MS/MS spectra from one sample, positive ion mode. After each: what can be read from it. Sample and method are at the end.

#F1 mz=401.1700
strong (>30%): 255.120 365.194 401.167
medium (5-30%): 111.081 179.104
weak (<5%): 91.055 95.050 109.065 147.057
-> Neutral losses: HCl to 365.194. Small ions: 111.081 C7H11O+. RT 7.1 min.

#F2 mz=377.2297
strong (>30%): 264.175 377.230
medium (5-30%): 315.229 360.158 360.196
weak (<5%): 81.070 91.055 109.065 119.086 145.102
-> Ion formula probably C20H34NaO5+. A better scan would help confirm this. RT 7.2 min.

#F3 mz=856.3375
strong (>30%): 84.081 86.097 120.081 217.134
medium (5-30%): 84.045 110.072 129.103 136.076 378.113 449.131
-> Small ions: 136.076 C8H10NO+, 110.072 C5H8N3+, 86.097 C5H12N+, 84.081 C5H10N+, 84.045 C4H6NO+. Commonly read as 136.076 (tyrosine immonium), 110.072 (histidine immonium), 86.097 (leucine or isoleucine immonium), though other structures fit. RT 7.2 min.

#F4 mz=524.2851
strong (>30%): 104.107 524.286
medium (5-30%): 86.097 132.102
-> Ranked ion formulas (unconfirmed): C27H42NO9+ (score 0.90, explains 92%). Small ions: 132.102 C6H14NO2+, 104.107 C5H14NO+, 86.097 C5H12N+. Commonly read as 104.107 (choline), though other structures fit. RT 7.3 min.

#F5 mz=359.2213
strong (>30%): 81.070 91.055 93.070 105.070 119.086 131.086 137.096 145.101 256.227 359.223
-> C22H31O4+; most likely C22H30O4 as [M+H]+. No structure assigned. RT 7.4 min.
Structure candidates for C22H30O4 [M+H]+, most likely first: Canrenoic acid, CC12CCC(=O)C=C1C=CC1C2CCC2(C)C1CCC2(O)CCC(=O)O (0.24); 13-epi-13-J4-NeuroP, CCC1C(=O)C=CC1C=CC(O)CC=CCC=CCC=CCCC(=O)O (0.04); other (0.72)

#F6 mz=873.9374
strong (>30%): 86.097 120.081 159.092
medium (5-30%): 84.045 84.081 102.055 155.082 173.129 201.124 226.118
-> Small ions: 173.129 C8H17N2O2+, 159.092 C10H11N2+, 155.082 C7H11N2O2+, 102.055 C4H8NO2+, 86.097 C5H12N+, 84.081 C5H10N+, 84.045 C4H6NO+. Commonly read as 159.092 (tryptophan immonium), 86.097 (leucine or isoleucine immonium), 84.045 (glutamate or glutamine fragment), though other structures fit. RT 7.4 min.

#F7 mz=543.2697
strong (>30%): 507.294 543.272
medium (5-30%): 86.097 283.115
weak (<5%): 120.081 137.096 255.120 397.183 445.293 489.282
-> Ion formula probably C26H45ClNaO8+. RT 7.4 min.

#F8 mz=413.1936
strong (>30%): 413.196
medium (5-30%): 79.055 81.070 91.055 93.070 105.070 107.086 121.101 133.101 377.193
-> Peaks explained: 133.101 C10H13+, 105.070 C8H9+, 93.070 C7H9+. Ion formula probably C22H30NaO6+. RT 7.6 min.

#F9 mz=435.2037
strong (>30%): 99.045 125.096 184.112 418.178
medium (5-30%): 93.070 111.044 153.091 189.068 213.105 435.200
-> Ranked ion formulas (unconfirmed): C21H28FN4O5+ (score 0.72, explains 93%); C27H28N2NaO2+ (score 0.15, explains 84%); C23H32ClN2O4+ (score 0.13, explains 85%). Assuming C21H28FN4O5+: fragment formulas: 418.178 C21H25FN3O5+, 184.112 C13H14N+, 125.096 C8H13O+. Neutral losses: NH3 to 418.178. RT 7.6 min.

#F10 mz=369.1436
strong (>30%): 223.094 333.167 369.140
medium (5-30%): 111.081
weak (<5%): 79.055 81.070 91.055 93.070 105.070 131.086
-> Neutral losses: HCl to 333.167. Small ions: 111.081 C7H11O+. RT 7.7 min.

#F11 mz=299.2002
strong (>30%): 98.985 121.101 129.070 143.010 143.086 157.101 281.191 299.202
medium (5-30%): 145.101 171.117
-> Fragments: 281.191 C20H25O+, 143.086 C11H11+, 129.070 C10H9+. The ion is C20H27O2+. RT 7.7 min.

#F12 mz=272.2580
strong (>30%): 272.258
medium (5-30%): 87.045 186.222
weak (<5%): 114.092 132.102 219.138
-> Fragment formulas: 186.222 C12H28N+, 87.045 C4H7O2+. [M]+ of C16H34NO2; probably 3-carboxypropyl-decyl-dimethylazanium, CCCCCCCCCC[N+](C)(C)CCCC(=O)O or a near isomer. Class: Fatty Acyls. RT 7.8 min.
Structure candidates for C16H34NO2 [M]+, most likely first: 3-carboxypropyl-decyl-dimethylazanium, CCCCCCCCCC[N+](C)(C)CCCC(=O)O (0.76); other (0.24)

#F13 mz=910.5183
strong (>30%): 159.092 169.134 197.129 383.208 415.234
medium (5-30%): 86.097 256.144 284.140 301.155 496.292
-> Main product ions: 197.129 C10H17N2O2+, 169.134 C9H17N2O+, 159.092 C10H11N2+, 86.097 C5H12N+. Ion formula probably C49H68N9O8+. RT 7.8 min.

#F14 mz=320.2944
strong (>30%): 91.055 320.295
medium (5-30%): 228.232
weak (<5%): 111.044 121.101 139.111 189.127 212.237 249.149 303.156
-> C21H38NO+; most likely C21H38NO as [M]+. No structure assigned. Class: Benzene and substituted derivatives. A better scan would help confirm this. RT 7.8 min.
Structure candidates for C21H38NO [M]+, most likely first: benzyl-(2-hydroxydodecyl)-dimethylazanium, CCCCCCCCCCC(O)C[N+](C)(C)Cc1ccccc1 (0.33); other (0.67)

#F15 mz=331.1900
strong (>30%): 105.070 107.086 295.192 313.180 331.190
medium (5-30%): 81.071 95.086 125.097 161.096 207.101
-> Fragments: 313.180 C20H25O3+, 161.096 C11H13O+, 107.086 C8H11+, 105.070 C8H9+, 95.086 C7H11+, 81.071 C6H9+. The ion is C20H27O4+. RT 7.8 min.

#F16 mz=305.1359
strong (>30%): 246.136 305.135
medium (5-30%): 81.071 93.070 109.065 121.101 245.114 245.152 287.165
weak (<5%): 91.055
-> Peaks explained: 245.114 C13H18NaO3+, 121.101 C9H13+, 109.065 C7H9O+, 93.070 C7H9+, 91.055 C7H7+, 81.071 C6H9+. C15H22NaO5+; most likely C15H22O5 as [M+Na]+. No structure assigned. RT 7.8 min.

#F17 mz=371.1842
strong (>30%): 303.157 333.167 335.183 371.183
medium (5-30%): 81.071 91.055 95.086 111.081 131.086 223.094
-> Ion formula probably C20H28NaO5+. This ion alone may not settle the call. RT 7.8 min.

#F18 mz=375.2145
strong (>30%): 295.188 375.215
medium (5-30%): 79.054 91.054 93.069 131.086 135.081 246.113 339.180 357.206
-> Fragment formulas: 357.206 C22H29O4+, 135.081 C9H11O+, 79.054 C6H7+. The ion is C22H31O5+. RT 7.9 min.

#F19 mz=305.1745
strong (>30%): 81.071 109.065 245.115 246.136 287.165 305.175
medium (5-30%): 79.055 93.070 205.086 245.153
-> Fragments: 287.165 C18H23O3+, 81.071 C6H9+. The ion is C18H25O4+. RT 7.9 min.

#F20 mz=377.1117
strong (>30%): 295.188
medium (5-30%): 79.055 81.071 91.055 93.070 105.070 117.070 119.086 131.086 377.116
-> Small ions: 131.086 C10H11+, 119.086 C9H11+, 117.070 C9H9+, 105.070 C8H9+, 93.070 C7H9+, 91.055 C7H7+, 81.071 C6H9+, 79.055 C6H7+. RT 7.9 min.

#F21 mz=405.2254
strong (>30%): 405.226
medium (5-30%): 123.081 151.075 179.070 189.127 207.138 209.154 291.195
weak (<5%): 177.091 387.219
-> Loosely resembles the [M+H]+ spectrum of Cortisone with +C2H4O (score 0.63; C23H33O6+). Ranked ion formulas (unconfirmed): C23H33O6+ (score 0.35, explains 92%). Small ions: 123.081 C8H11O+. RT 7.9 min.

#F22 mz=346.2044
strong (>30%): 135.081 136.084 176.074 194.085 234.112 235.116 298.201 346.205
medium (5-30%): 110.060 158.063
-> Ion formula probably C17H32NO4S+. A better scan would help confirm this. RT 8.0 min.

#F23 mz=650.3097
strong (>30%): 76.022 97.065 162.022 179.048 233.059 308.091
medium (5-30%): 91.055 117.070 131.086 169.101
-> Ranked ion formulas (unconfirmed): C32H48N3O9S+ (score 0.19, explains 96%). Small ions: 131.086 C10H11+, 117.070 C9H9+, 97.065 C6H9O+, 91.055 C7H7+. Commonly read as 91.055 (benzyl or tropylium), though other structures fit. RT 8.1 min.

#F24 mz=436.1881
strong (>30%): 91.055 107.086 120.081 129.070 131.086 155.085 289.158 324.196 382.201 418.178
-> Neutral losses: H2O to 418.178. Small ions: 155.085 C12H11+, 131.086 C10H11+, 129.070 C10H9+, 107.086 C8H11+, 91.055 C7H7+. Commonly read as 91.055 (benzyl or tropylium), though other structures fit. RT 8.1 min.

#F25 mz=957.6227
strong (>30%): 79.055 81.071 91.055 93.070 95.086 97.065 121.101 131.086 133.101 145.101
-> Small ions: 145.101 C11H13+, 131.086 C10H11+, 121.101 C9H13+, 97.065 C6H9O+, 95.086 C7H11+, 93.070 C7H9+, 91.055 C7H7+, 81.071 C6H9+. Commonly read as 91.055 (benzyl or tropylium), though other structures fit. RT 8.2 min.

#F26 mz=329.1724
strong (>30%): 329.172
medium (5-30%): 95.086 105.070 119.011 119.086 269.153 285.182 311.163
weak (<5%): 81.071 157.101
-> Ranked ion formulas (unconfirmed): C13H30O7P+ (score 0.53, explains 90%); C18H26NaO4+ (score 0.38, explains 100%). If right, neutral C13H29O7P, [M+H]+. Assuming C13H30O7P+: main product ions: 311.163 C13H28O6P+, 285.182 C12H30O5P+, 119.086 C9H11+, 105.070 C8H9+, 95.086 C7H11+, 81.071 C6H9+. Neutral losses: H2O to 311.163, CO2 to 285.182, C2H4O2 to 269.153. RT 8.2 min.

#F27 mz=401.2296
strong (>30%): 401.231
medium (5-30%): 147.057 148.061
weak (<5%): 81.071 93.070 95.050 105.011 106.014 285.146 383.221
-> Ion formula probably C22H34NaO5+. A better scan would help confirm this. RT 8.3 min.

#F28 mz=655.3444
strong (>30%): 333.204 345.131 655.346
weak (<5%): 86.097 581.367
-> No confident match or formula. RT 8.3 min.

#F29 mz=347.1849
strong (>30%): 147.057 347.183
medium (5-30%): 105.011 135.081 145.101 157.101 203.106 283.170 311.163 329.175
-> Neutral losses: H2O to 329.175, CH2O2 + H2O to 283.170. Small ions: 157.101 C12H13+, 145.101 C11H13+, 135.081 C9H11O+. RT 8.3 min.

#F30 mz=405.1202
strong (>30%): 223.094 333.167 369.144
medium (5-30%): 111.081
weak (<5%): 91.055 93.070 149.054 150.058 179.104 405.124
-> Neutral losses: HCl to 369.144. Small ions: 111.081 C7H11O+. RT 8.3 min.

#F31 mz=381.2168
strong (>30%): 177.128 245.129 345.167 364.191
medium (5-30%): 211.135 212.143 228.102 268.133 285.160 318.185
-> Main product ions: 364.191 C23H26NO3+, 268.133 C17H18NO2+, 245.129 C14H17N2O2+, 228.102 C14H14NO2+, 212.143 C15H18N+, 177.128 C12H17O+. Ion formula probably C23H29N2O3+. RT 8.4 min.

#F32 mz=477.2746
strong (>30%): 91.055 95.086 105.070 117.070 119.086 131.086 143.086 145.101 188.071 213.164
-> Main product ions: 188.071 C11H10NO2+, 143.086 C11H11+, 131.086 C10H11+, 117.070 C9H9+. C29H37N2O4+; most likely C29H36N2O4 as [M+H]+. No structure assigned. RT 8.5 min.

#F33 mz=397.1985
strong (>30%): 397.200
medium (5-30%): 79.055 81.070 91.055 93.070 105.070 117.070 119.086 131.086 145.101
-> C22H30NaO5+; most likely C22H30O5 as [M+Na]+. No structure assigned. A better scan would help confirm this. RT 8.5 min.

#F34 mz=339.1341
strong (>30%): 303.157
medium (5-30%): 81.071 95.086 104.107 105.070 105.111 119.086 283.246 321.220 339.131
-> Peaks explained: 303.157 C16H24NaO4+, 95.086 C7H11+, 81.071 C6H9+. C16H25ClNaO4+; most likely C16H25ClO4 as [M+Na]+. No structure assigned. RT 8.6 min.

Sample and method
Species named by the depositors: Lingulodinium
Instrument: Q Exactive
Method: positive mode
Material: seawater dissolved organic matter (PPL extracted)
Setting: coastal pier, red tide bloom
Dataset: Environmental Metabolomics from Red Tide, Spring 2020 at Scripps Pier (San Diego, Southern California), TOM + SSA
